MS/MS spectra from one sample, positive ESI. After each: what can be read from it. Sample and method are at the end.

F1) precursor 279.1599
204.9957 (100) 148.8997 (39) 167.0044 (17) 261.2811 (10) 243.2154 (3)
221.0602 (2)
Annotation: The ion is C16H23O4+. This scan alone may not settle the call. Much of the strong signal is not assigned to this ion. Eluted at 2130 s.

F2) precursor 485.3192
429.2564 (100) [C26H38O3P+ (loss of C4H8)] 485.3192 (17) [precursor] 373.1935 (13) [C22H30O3P+]
Annotation: Ion formula probably C30H46O3P+. Likely class: Benzene and substituted derivatives. Confidence 0.60. Eluted at 2157 s.

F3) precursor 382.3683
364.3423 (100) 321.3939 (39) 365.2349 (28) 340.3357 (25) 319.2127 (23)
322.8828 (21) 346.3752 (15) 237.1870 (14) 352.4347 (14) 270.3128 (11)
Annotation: Ion formula probably C24H48NO2+. Much of the strong signal is not assigned to this ion. Eluted at 2169 s.

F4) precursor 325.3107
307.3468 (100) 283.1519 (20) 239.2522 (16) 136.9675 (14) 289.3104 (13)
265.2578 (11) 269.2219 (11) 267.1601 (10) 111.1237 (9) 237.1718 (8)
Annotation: The ion is C21H41O2+. This scan alone may not settle the call. Much of the strong signal is not assigned to this ion. Eluted at 2074 s.

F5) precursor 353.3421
335.3319 (100) [C23H43O+ (loss of H2O)] 123.0797 (13) [C8H11O+] 295.3005 (12) [C20H39O+ (loss of C3H6O)] 293.2254 (12) 191.1959 (11)
143.0879 (10) 125.1243 (9) 167.2108 (9) 177.2021 (8) 109.0779 (8)
Annotation: Tentatively the lipid FA 23:1 (C23H44O2, [M+H]+). Confidence 0.58. Eluted at 2162 s.

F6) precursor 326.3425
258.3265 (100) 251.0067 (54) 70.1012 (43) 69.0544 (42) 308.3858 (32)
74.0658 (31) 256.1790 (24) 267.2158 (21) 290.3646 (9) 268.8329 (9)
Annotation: Ion formula probably C21H44NO+. This scan alone may not settle the call. Much of the strong signal is not assigned to this ion. Eluted at 2050 s.

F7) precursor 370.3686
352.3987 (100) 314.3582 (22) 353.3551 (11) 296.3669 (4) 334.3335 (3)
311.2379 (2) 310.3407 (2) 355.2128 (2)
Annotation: The ion is C23H48NO2+. This scan alone may not settle the call. Much of the strong signal is not assigned to this ion. Eluted at 2140 s.

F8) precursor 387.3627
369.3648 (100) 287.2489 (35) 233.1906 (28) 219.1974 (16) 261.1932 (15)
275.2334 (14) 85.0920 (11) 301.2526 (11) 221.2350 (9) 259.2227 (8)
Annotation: Ion formula probably C27H47O+. Much of the strong signal is not assigned to this ion. Eluted at 2104 s.

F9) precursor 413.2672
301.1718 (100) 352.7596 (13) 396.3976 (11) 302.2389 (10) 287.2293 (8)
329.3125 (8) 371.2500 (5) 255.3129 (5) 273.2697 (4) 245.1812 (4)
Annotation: Ion formula probably C24H38NaO4+. This scan alone may not settle the call. Much of the strong signal is not assigned to this ion. Eluted at 2091 s.

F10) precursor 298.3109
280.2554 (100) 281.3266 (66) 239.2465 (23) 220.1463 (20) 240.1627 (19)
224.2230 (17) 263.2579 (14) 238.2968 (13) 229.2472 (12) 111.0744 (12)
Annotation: Ion formula probably C19H40NO+. Much of the strong signal is not assigned to this ion. Eluted at 2153 s.

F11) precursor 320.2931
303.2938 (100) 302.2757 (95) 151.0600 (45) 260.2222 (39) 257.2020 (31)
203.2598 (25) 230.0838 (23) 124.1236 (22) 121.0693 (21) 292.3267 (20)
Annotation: Ion formula probably C19H39NNaO+. This ion alone may not settle the call. Much of the strong signal is not assigned to this ion. Eluted at 2079 s.

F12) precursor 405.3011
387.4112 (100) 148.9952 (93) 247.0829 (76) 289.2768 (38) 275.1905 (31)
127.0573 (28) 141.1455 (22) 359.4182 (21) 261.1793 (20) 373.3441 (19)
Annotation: Ion formula probably C25H41O4+. This scan alone may not settle the call. Much of the strong signal is not assigned to this ion. Eluted at 2171 s.

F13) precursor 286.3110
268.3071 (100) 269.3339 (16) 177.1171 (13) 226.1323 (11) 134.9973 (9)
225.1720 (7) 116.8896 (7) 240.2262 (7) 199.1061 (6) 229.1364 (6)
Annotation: Ion formula probably C18H40NO+. Much of the strong signal is not assigned to this ion. Eluted at 2081 s.

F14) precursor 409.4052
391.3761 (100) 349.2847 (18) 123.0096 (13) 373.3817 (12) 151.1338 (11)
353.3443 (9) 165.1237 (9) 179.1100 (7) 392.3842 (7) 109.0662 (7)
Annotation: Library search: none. No confident formula. Low-mass fragments fit 165.1237 C6H17N2O3+. Eluted at 2118 s.

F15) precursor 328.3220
298.3108 (100) [C19H40NO+ (loss of CH2O)] 226.8868 (31) 98.9844 (14) 266.2737 (10) 155.0119 (9)
Annotation: Ion formula probably C20H42NO2+. Confidence 0.75. Eluted at 2108 s.

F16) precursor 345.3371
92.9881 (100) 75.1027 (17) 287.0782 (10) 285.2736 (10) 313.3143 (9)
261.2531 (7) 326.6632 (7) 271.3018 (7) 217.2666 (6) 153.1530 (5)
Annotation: The ion is C21H45O3+. This scan alone may not settle the call. Much of the strong signal is not assigned to this ion. Eluted at 2139 s.

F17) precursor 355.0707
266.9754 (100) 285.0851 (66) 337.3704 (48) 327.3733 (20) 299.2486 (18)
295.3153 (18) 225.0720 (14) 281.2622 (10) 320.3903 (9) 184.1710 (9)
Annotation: Reads as siloxane background ion. This scan alone may not settle the call. Confidence 0.93. Eluted at 2033 s.

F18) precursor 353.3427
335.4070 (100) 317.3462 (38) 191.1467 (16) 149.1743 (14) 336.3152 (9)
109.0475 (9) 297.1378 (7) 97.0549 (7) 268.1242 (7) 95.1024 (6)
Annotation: The ion is C23H45O2+. This scan alone may not settle the call. Much of the strong signal is not assigned to this ion. Eluted at 2038 s.

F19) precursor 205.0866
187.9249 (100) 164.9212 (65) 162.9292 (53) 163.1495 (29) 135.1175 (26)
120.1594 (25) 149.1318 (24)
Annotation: Reads as inorganic or metal-containing ion. This scan alone may not settle the call. Confidence 0.78. Eluted at 2028 s.

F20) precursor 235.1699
118.0774 (100) [C9H10+•] 217.2111 (16) 193.0997 (14) 178.9688 (8) 180.1134 (6)
165.1184 (5) 163.2009 (4) 113.0627 (2) 204.0575 (2) 146.9335 (2)
Annotation: C15H23O2+; most likely C15H22O2 as [M+H]+. No structure assigned. Confidence 0.86. Eluted at 2126 s.

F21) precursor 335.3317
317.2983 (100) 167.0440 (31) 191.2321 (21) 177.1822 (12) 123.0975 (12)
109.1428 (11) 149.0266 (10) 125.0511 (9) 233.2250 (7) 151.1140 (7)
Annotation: The ion is C23H43O+. This scan alone may not settle the call. Much of the strong signal is not assigned to this ion. Eluted at 2160 s.

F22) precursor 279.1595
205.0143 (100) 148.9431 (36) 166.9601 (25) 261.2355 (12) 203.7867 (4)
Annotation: The ion is C16H23O4+. This scan alone may not settle the call. Much of the strong signal is not assigned to this ion. Eluted at 2069 s.

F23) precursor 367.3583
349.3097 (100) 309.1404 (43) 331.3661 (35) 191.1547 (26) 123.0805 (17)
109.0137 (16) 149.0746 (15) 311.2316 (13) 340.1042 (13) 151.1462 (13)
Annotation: Ion formula probably C24H47O2+. This scan alone may not settle the call. Much of the strong signal is not assigned to this ion. Eluted at 2123 s.

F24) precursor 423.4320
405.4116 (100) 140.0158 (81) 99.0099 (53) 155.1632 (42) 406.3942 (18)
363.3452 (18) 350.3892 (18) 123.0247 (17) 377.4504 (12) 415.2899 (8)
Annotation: Ion formula probably C27H55N2O+. This scan alone may not settle the call. Much of the strong signal is not assigned to this ion. Eluted at 2105 s.

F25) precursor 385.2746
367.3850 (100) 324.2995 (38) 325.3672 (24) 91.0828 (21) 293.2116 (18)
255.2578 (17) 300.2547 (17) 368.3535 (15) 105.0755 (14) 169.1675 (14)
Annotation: Ion formula probably C25H37O3+. Much of the strong signal is not assigned to this ion. Eluted at 2055 s.

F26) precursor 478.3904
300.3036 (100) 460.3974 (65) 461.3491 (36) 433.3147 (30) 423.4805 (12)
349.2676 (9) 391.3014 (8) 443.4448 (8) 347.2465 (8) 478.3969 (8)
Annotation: Ion formula probably C29H52NO4+. Eluted at 2136 s.

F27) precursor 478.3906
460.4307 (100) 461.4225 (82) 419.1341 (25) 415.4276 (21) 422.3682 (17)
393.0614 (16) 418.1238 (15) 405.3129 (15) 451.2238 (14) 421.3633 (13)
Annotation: Ion formula probably C29H52NO4+. This scan alone may not settle the call. Much of the strong signal is not assigned to this ion. Eluted at 2042 s.

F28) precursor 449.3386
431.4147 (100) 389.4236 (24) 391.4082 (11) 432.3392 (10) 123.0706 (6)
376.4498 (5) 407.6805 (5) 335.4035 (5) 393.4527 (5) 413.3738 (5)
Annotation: Ion formula probably C26H45N2O4+. This scan alone may not settle the call. Much of the strong signal is not assigned to this ion. Eluted at 2032 s.

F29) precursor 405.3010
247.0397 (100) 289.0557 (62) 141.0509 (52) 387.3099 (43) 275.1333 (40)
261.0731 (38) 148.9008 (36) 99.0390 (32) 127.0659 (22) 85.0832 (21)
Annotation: Ion formula probably C25H41O4+. This scan alone may not settle the call. Much of the strong signal is not assigned to this ion. Eluted at 2098 s.

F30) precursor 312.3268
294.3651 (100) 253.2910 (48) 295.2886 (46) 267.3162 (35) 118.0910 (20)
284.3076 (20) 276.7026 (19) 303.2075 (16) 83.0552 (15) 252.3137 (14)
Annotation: Ion formula probably C20H42NO+. Much of the strong signal is not assigned to this ion. Eluted at 2064 s.

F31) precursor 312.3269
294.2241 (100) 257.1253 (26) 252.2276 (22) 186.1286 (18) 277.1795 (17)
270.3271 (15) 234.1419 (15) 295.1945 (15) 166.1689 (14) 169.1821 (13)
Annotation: Ion formula probably C20H42NO+. This scan alone may not settle the call. Eluted at 2122 s.

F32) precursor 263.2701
132.1385 (100) [C7H18NO+] 104.9924 (4)
Annotation: Ion formula probably C14H35N2O2+. Confidence 0.74. Eluted at 2140 s.

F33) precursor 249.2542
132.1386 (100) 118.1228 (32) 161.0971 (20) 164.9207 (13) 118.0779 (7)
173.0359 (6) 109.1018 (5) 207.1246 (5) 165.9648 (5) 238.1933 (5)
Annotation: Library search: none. No confident formula. Low-mass fragments fit 132.1386 C7H18NO+, 118.1228 C6H16NO+. Eluted at 2116 s.

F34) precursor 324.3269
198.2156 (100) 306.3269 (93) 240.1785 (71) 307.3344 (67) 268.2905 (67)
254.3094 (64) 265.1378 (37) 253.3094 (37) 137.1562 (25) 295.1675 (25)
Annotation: Ion formula probably C21H42NO+. This scan alone may not settle the call. Much of the strong signal is not assigned to this ion. Eluted at 2145 s.

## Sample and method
Sample origin: Homo sapiens
MS platform: LTQ Orbitrap Velos
Study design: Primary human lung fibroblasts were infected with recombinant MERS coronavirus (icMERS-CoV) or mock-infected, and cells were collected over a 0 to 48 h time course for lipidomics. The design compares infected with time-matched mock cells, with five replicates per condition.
Material: primary lung fibroblasts
Method: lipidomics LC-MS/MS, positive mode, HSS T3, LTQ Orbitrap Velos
Time: 48 h
Treatment: mock infection (no virus)
Data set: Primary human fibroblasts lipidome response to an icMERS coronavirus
